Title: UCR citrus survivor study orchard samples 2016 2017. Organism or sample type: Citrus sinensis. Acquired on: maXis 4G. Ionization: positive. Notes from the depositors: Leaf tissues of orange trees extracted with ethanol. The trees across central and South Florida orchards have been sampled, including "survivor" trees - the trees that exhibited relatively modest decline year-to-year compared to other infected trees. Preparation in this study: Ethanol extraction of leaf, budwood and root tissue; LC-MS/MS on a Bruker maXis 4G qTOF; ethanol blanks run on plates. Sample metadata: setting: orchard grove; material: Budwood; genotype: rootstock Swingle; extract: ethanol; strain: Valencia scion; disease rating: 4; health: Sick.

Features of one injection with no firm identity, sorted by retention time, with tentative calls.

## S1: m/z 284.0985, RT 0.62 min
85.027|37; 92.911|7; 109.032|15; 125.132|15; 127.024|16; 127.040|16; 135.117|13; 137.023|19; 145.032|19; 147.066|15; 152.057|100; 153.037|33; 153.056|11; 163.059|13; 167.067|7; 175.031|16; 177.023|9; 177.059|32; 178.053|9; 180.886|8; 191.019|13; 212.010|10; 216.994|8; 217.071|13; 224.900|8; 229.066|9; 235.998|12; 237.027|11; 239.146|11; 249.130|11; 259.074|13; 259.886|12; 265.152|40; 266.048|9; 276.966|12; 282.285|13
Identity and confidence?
Best ion formula, uncertain: C10H14N5O5+. Confidence 0.69.
Candidates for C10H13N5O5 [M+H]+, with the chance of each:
- 10% Guanosine, Nc1nc2c(ncn2C2OC(CO)C(O)C2O)c(=O)[nH]1
- 90% none of these
Peaks:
- 127.040: C6H7O3+
- 137.023: C7H5O3+
- 152.057: C5H6N5O+
- 167.067: C4H11N2O5+

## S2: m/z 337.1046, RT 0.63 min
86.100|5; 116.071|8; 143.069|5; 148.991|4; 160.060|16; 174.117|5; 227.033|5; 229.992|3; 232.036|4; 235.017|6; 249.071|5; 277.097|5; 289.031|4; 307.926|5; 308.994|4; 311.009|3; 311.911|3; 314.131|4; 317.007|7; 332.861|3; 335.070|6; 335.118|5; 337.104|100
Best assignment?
Best ion formula, uncertain: C18H18NaO5+. This ion alone may not settle the call.

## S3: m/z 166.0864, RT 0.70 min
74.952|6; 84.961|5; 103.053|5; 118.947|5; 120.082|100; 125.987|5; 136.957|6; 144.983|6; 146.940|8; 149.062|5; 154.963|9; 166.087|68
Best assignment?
[M+H]+ of C9H11NO2, probably Phenylalanine, NC(Cc1ccccc1)C(=O)O. A better scan would help confirm this. Confidence 0.81.
Candidates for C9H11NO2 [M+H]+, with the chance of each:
- 81% Phenylalanine, NC(Cc1ccccc1)C(=O)O
- 19% none of these
Peaks:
- 103.053: C8H7+
- 120.082: C8H10N+ phenylalanine immonium
- 166.087: C9H12NO2+ precursor

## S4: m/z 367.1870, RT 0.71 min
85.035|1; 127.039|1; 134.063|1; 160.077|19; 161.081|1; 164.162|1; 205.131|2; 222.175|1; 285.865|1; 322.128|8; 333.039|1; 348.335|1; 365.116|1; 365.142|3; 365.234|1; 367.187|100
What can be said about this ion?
Best ion formula, uncertain: C18H27N2O6+. Confidence 0.82.
Candidates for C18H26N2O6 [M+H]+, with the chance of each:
- 16% CN(C)CCc1c[nH]c2ccc(OC3OC(CO)C(O)C(O)C3O)cc12
- 4% COc1ccc2c(c1)c(CN(C)C)cn2C1OC(CO)C(O)C(O)C1O (in silico)
- 80% none of these
Peaks:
- 127.039: C6H7O3+
- 160.077: C10H10NO+
- 322.128: C16H20NO6+
- 367.187: C18H27N2O6+ precursor

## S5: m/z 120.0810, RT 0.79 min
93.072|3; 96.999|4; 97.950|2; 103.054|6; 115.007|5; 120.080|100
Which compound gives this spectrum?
Ion formula C8H10N+; adduct and structure open.

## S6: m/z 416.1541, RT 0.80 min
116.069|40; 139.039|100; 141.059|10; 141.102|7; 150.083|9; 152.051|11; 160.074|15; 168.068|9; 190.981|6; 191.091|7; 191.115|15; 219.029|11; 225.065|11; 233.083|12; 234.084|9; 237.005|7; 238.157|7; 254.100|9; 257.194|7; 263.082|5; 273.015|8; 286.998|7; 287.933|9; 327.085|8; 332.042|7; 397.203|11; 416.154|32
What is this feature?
C18H26NO10+; most likely C18H25NO10 as [M+H]+. No structure assigned. A better scan would help confirm this. Confidence 0.82.
Peaks:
- 139.039: C7H7O3+
- 191.091: C8H15O5+
- 219.029: C11H7O5+
- 327.085: C18H15O6+
- 416.154: C18H26NO10+ precursor

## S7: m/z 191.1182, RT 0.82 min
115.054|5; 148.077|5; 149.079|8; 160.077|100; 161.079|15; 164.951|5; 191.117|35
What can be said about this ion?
[M+H]+ of C11H14N2O, probably N-Methylserotonin, CNCCc1c[nH]c2ccc(O)cc12. A better scan would help confirm this. Confidence 0.73.
Candidates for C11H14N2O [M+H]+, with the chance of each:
- 73% N-Methylserotonin, CNCCc1c[nH]c2ccc(O)cc12
- 27% none of these
Peaks:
- 115.054: C9H7+
- 148.077: C9H10NO+
- 160.077: C10H10NO+
- 191.117: C11H15N2O+ precursor

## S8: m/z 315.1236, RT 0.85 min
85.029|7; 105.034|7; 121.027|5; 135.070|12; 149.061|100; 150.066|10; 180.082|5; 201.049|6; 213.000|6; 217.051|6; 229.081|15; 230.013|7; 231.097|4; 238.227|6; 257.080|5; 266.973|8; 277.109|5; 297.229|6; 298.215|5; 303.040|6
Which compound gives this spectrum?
[M+H]+ of C18H18O5; best candidate, uncertain: Diethylene glycol dibenzoate, O=C(OCCOCCOC(=O)c1ccccc1)c1ccccc1. Confidence 0.55.
Candidates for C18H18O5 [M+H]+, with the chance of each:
- 55% Diethylene glycol dibenzoate, O=C(OCCOCCOC(=O)c1ccccc1)c1ccccc1
- 45% none of these
Peaks:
- 85.029: C4H5O2+
- 105.034: C7H5O+
- 149.061: C9H9O2+
- 217.051: C12H9O4+
- 257.080: C15H13O4+
- 277.109: C15H17O5+

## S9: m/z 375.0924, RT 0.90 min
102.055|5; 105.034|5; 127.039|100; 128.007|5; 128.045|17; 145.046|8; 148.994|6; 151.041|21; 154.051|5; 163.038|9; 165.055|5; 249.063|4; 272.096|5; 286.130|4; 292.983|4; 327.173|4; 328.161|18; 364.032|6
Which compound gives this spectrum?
C15H19O11+; most likely C15H18O11 as [M+H]+. No structure assigned. A better scan would help confirm this. Confidence 0.71.
Peaks:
- 105.034: C7H5O+
- 127.039: C6H7O3+
- 165.055: C9H9O3+
- 249.063: C9H13O8+

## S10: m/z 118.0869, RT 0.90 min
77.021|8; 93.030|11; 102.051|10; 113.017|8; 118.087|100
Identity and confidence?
Best ion formula, uncertain: C5H12NO2+.

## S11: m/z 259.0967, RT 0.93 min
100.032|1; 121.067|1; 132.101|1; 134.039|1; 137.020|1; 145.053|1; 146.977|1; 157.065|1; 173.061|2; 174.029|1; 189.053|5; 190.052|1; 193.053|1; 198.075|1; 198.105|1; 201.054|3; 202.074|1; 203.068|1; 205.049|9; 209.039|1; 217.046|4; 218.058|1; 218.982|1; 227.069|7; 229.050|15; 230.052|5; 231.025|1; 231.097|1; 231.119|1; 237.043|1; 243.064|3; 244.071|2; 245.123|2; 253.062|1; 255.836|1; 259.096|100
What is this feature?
C15H15O4+; most likely C15H14O4 as [M+H]+. No structure assigned. Confidence 0.74.
Candidates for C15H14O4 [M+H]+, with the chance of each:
- 20% 5-Methoxyseselin, COc1cc2c(c3oc(=O)ccc13)C=CC(C)(C)O2
- 10% 4-methoxy-8,8-dimethylpyrano[2,3-f]chromen-2-one, COc1cc(=O)oc2c3c(ccc12)OC(C)(C)C=C3
- 5% Alloxanthoxyletin, COc1cc2oc(=O)ccc2c2c1C=CC(C)(C)O2
- 65% none of these
Peaks:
- 157.065: C11H9O+
- 173.061: C11H9O2+
- 201.054: C12H9O3+
- 205.049: C11H9O4+
- 227.069: C14H11O3+
- 229.050: C13H9O4+
- 243.064: C14H11O4+
- 259.096: C15H15O4+ precursor

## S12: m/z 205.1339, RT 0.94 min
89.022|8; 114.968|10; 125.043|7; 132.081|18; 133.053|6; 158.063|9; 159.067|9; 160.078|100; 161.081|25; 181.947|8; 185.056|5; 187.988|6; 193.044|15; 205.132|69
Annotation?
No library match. Formula: undetermined. By mass alone: 132.081 C9H10N+.

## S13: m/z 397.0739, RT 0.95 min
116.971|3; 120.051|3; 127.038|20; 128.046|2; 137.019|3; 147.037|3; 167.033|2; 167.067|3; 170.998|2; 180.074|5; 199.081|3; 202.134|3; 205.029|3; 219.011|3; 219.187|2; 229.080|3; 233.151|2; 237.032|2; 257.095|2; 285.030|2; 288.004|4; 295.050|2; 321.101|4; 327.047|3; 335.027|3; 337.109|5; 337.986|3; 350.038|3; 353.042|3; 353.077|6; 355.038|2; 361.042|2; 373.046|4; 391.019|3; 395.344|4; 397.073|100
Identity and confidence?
Best ion formula, uncertain: C15H18NaO11+. A better scan would help confirm this.

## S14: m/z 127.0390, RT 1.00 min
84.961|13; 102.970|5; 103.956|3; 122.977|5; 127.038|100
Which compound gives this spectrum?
Best ion formula, uncertain: C6H7O3+. A better scan would help confirm this.

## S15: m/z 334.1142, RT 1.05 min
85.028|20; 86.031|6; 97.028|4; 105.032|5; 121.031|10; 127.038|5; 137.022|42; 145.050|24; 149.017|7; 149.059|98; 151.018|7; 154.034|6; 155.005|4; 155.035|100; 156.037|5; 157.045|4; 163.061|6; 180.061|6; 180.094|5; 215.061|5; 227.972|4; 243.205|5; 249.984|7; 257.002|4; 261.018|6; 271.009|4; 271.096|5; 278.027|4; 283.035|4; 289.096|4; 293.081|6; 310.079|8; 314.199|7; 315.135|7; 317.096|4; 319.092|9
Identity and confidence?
Best ion formula, uncertain: C13H20NO9+. Confidence 0.81.
Peaks:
- 85.028: C4H5O2+
- 97.028: C5H5O2+
- 105.032: C7H5O+
- 127.038: C6H7O3+
- 137.022: C7H5O3+
- 145.050: C6H9O4+
- 149.059: C9H9O2+
- 154.034: C3H8NO6+
- 155.035: C7H7O4+
- 163.061: C6H11O5+

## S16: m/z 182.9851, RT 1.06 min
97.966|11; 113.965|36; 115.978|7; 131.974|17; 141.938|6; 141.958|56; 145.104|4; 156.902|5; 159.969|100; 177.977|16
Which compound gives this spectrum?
Likely inorganic or metal-containing ion. Confidence 0.80.
